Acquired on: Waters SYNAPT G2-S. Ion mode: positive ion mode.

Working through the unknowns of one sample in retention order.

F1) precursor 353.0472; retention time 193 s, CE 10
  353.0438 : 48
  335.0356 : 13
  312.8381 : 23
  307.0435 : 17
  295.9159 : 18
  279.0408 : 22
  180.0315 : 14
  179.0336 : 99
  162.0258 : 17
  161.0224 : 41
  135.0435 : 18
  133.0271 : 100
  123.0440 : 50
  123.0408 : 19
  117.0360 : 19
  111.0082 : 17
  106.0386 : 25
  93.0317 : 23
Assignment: Tentative composition C15H13O10+.
Annotated peaks: m/z 111.0082 C5H3O3+; m/z 123.0440 C7H7O2+; m/z 133.0271 C8H5O2+; m/z 135.0435 C8H7O2+; m/z 161.0224 C9H5O3+; m/z 179.0336 C9H7O4+; m/z 307.0435 C14H11O8+

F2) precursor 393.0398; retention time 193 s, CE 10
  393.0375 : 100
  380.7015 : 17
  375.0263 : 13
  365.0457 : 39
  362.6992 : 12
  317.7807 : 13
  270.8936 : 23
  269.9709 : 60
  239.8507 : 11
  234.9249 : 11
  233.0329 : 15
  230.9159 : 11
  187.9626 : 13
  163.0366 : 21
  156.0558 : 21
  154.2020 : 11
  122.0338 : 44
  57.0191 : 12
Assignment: Neutral losses: CO to 365.0457. Ranked ion formulas (unconfirmed): C9H15N4NaO10P+, score 0.15.

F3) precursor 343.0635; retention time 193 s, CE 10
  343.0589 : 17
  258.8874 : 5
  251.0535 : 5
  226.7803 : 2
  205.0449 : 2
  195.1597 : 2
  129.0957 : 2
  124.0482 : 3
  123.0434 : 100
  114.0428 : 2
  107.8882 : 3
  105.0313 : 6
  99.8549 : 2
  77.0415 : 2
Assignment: Ranked ion formulas (unconfirmed): C11H17N2NaO7P+, score 0.11.

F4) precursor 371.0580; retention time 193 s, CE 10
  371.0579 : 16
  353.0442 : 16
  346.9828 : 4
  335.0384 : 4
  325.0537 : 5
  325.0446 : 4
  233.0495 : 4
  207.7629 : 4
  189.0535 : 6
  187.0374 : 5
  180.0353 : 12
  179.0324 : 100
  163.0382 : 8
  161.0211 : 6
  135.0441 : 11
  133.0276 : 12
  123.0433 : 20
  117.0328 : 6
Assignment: Tentative composition C15H15O11+.
Annotated peaks: m/z 117.0328 C8H5O+; m/z 123.0433 C7H7O2+; m/z 133.0276 C8H5O2+; m/z 135.0441 C8H7O2+; m/z 163.0382 C9H7O3+; m/z 179.0324 C9H7O4+; m/z 187.0374 C11H7O3+; m/z 189.0535 C11H9O3+; m/z 325.0537 C14H13O9+; m/z 335.0384 C15H11O9+; m/z 371.0579 precursor

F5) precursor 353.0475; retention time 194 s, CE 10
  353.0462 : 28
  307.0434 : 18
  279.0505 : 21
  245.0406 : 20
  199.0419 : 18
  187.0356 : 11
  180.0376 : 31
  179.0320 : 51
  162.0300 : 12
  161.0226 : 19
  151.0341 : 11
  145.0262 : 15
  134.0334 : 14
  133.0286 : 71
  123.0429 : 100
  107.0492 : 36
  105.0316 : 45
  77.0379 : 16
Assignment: Tentative composition C15H13O10+.
Annotated peaks: m/z 77.0379 C6H5+; m/z 107.0492 C7H7O+; m/z 123.0429 C7H7O2+; m/z 133.0286 C8H5O2+; m/z 161.0226 C9H5O3+; m/z 162.0300 C9H6O3+•; m/z 179.0320 C9H7O4+; m/z 279.0505 C13H11O7+; m/z 307.0434 C14H11O8+; m/z 353.0462 precursor

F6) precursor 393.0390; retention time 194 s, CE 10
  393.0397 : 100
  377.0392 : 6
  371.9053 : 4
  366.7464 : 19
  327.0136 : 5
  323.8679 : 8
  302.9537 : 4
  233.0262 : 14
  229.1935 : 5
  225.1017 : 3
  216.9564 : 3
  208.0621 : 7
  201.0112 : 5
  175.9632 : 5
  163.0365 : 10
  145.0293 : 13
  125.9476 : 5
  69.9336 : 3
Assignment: Tentative composition C15H14NaO11+. This ion alone may not settle the call.

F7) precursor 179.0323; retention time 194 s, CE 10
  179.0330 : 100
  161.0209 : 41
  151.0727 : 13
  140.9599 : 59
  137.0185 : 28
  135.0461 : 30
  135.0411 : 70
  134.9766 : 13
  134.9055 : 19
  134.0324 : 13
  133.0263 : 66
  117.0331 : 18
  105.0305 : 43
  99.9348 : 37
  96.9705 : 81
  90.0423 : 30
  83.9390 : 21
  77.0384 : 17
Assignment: Likely formula C9H6O4 ([M+H]+, ion C9H7O4+). Some main peaks are unassigned, so the spectrum may be mixed.

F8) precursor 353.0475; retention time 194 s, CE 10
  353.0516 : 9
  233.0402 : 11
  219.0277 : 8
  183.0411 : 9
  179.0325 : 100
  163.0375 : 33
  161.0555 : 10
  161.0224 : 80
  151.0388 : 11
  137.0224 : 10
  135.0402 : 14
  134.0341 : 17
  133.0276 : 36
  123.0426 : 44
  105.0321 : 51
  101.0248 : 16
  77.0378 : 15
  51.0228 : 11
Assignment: Tentative composition C15H13O10+.
Annotated peaks: m/z 51.0228 C4H3+; m/z 77.0378 C6H5+; m/z 105.0321 C7H5O+; m/z 123.0426 C7H7O2+; m/z 133.0276 C8H5O2+; m/z 137.0224 C7H5O3+; m/z 151.0388 C8H7O3+; m/z 161.0224 C9H5O3+; m/z 163.0375 C9H7O3+; m/z 179.0325 C9H7O4+; m/z 219.0277 C11H7O5+; m/z 353.0516 precursor

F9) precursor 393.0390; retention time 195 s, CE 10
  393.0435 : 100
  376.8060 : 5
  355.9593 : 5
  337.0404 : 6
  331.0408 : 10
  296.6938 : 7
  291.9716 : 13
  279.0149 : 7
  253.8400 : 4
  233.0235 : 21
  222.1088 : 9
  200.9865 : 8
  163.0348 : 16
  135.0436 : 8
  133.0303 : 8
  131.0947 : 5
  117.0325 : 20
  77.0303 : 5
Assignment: Tentative composition C15H14NaO11+. This ion alone may not settle the call.

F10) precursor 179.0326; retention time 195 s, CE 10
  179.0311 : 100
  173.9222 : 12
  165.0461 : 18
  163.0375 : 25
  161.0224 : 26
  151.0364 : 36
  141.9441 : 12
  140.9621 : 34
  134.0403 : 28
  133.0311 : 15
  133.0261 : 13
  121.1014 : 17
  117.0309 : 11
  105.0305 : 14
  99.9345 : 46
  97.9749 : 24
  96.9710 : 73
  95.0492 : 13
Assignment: Neutral losses: H2O to 161.0224.

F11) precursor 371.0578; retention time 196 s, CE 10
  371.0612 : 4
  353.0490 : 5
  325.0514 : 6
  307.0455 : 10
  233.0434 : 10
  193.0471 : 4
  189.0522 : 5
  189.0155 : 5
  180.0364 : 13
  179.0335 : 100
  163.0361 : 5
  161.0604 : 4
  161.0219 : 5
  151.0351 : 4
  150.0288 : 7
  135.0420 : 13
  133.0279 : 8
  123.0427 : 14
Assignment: Tentative composition C15H15O11+. This ion alone may not settle the call.
Annotated peaks: m/z 123.0427 C7H7O2+; m/z 133.0279 C8H5O2+; m/z 161.0219 C9H5O3+; m/z 179.0335 C9H7O4+; m/z 233.0434 C12H9O5+; m/z 307.0455 C14H11O8+; m/z 353.0490 C15H13O10+; m/z 371.0612 precursor

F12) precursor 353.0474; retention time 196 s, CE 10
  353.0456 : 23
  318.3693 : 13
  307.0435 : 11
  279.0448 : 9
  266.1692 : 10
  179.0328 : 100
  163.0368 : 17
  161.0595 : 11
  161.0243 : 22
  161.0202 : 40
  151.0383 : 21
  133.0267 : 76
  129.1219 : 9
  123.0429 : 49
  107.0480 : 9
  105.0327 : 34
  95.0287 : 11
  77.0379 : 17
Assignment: Tentative composition C15H13O10+. A better scan would help confirm this.
Annotated peaks: m/z 77.0379 C6H5+; m/z 105.0327 C7H5O+; m/z 107.0480 C7H7O+; m/z 123.0429 C7H7O2+; m/z 151.0383 C8H7O3+; m/z 161.0595 C10H9O2+; m/z 179.0328 C9H7O4+; m/z 307.0435 C14H11O8+; m/z 353.0456 precursor

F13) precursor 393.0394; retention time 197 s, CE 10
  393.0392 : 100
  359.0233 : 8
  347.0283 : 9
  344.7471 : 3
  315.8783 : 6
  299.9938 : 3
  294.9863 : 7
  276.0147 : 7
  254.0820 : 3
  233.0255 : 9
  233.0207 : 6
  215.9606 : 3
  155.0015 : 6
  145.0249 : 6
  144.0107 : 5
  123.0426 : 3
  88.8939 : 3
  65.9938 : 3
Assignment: Tentative composition C15H14NaO11+. This ion alone may not settle the call.

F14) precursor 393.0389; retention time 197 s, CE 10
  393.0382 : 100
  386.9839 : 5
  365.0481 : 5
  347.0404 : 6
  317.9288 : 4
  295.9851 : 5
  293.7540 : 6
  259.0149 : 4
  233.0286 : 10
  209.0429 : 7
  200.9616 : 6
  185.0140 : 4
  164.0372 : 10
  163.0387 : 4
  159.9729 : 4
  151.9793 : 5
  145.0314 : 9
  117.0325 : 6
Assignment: Tentative composition C15H14NaO11+. This ion alone may not settle the call.

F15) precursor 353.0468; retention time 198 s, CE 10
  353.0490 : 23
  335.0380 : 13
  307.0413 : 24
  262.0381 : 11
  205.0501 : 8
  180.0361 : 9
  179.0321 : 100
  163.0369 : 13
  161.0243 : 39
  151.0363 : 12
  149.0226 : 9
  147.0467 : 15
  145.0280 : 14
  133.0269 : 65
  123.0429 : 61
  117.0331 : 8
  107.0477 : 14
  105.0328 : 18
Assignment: Tentative composition C15H13O10+.
Annotated peaks: m/z 105.0328 C7H5O+; m/z 107.0477 C7H7O+; m/z 117.0331 C8H5O+; m/z 123.0429 C7H7O2+; m/z 133.0269 C8H5O2+; m/z 145.0280 C9H5O2+; m/z 149.0226 C8H5O3+; m/z 179.0321 C9H7O4+; m/z 205.0501 C11H9O4+; m/z 335.0380 C15H11O9+; m/z 353.0490 precursor

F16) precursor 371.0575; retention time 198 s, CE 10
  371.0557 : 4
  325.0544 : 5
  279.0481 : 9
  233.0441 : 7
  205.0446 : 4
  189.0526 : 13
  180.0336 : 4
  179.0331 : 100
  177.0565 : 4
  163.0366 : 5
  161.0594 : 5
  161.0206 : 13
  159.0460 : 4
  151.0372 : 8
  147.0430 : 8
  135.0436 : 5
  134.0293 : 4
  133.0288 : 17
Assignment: Tentative composition C15H15O11+.
Annotated peaks: m/z 133.0288 C8H5O2+; m/z 135.0436 C8H7O2+; m/z 147.0430 C9H7O2+; m/z 161.0594 C10H9O2+; m/z 179.0331 C9H7O4+; m/z 233.0441 C12H9O5+; m/z 279.0481 C13H11O7+; m/z 325.0544 C14H13O9+; m/z 371.0557 precursor

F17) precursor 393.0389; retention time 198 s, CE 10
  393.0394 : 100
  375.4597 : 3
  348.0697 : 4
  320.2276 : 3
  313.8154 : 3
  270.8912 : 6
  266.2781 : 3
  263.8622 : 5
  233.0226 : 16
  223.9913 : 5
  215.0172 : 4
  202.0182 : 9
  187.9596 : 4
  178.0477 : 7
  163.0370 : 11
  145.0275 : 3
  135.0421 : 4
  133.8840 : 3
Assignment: Tentative composition C15H14NaO11+. This ion alone may not settle the call.

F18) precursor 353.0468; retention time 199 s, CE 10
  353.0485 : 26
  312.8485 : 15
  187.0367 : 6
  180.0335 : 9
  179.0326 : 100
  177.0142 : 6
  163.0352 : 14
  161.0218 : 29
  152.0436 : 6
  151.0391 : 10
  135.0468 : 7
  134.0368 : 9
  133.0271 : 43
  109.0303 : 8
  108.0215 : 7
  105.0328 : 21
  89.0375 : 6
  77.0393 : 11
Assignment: Tentative composition C15H13O10+.
Annotated peaks: m/z 77.0393 C6H5+; m/z 89.0375 C7H5+; m/z 105.0328 C7H5O+; m/z 133.0271 C8H5O2+; m/z 151.0391 C8H7O3+; m/z 161.0218 C9H5O3+; m/z 179.0326 C9H7O4+; m/z 353.0485 precursor

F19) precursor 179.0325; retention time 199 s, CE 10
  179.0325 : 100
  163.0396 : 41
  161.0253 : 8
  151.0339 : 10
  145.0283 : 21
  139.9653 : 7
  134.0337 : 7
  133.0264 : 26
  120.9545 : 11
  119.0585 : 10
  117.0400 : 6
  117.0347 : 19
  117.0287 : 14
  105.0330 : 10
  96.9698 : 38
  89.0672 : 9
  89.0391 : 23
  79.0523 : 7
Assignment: Composition C9H7O4+; not identified further. A better scan would help confirm this.

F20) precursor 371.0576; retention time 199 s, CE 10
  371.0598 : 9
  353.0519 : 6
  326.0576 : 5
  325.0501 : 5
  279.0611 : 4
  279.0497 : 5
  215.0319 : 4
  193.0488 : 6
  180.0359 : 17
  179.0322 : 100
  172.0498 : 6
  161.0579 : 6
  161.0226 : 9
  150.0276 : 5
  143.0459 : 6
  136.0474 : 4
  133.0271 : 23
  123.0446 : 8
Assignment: Tentative composition C15H15O11+.
Annotated peaks: m/z 123.0446 C7H7O2+; m/z 133.0271 C8H5O2+; m/z 161.0226 C9H5O3+; m/z 179.0322 C9H7O4+; m/z 193.0488 C10H9O4+; m/z 279.0497 C13H11O7+; m/z 371.0598 precursor

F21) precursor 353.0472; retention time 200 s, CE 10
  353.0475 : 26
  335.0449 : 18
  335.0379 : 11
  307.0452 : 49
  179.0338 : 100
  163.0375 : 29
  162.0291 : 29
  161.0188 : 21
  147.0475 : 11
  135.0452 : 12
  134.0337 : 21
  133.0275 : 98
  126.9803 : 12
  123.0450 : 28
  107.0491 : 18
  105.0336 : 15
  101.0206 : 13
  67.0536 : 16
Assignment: Tentative composition C15H13O10+.
Annotated peaks: m/z 67.0536 C5H7+; m/z 105.0336 C7H5O+; m/z 107.0491 C7H7O+; m/z 133.0275 C8H5O2+; m/z 163.0375 C9H7O3+; m/z 179.0338 C9H7O4+; m/z 307.0452 C14H11O8+; m/z 335.0379 C15H11O9+; m/z 353.0475 precursor

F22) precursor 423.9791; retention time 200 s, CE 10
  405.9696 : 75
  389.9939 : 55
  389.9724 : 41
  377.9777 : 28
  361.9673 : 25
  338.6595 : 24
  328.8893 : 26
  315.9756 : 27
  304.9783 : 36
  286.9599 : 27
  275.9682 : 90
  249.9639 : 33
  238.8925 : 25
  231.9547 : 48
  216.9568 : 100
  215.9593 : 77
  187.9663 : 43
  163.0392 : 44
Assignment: Neutral losses: H2O to 405.9696, H2S to 389.9939.

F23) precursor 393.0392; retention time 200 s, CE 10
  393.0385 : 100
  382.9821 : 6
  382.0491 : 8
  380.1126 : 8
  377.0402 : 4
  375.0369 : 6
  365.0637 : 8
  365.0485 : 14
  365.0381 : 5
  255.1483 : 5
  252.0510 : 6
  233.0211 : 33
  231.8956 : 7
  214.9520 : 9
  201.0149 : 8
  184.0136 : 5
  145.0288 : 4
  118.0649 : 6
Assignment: Tentative composition C15H14NaO11+. This ion alone may not settle the call.

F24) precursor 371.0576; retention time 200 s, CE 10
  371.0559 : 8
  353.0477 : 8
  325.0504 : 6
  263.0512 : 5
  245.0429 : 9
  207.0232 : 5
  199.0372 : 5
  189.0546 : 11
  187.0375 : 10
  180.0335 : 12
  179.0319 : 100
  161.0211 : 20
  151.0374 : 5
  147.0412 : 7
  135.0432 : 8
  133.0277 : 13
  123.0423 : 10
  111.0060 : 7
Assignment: Tentative composition C15H15O11+. A better scan would help confirm this. Some main peaks are unassigned, so the spectrum may be mixed.

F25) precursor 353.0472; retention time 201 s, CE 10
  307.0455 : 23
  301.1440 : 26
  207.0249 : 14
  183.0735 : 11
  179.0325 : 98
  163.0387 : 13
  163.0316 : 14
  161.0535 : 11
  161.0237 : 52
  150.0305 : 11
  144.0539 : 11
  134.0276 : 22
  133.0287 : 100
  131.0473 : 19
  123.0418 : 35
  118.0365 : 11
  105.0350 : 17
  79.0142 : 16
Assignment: Tentative composition C15H13O10+. A better scan would help confirm this.
Annotated peaks: m/z 133.0287 C8H5O2+; m/z 150.0305 C8H6O3+•; m/z 161.0237 C9H5O3+; m/z 163.0387 C9H7O3+; m/z 179.0325 C9H7O4+; m/z 307.0455 C14H11O8+
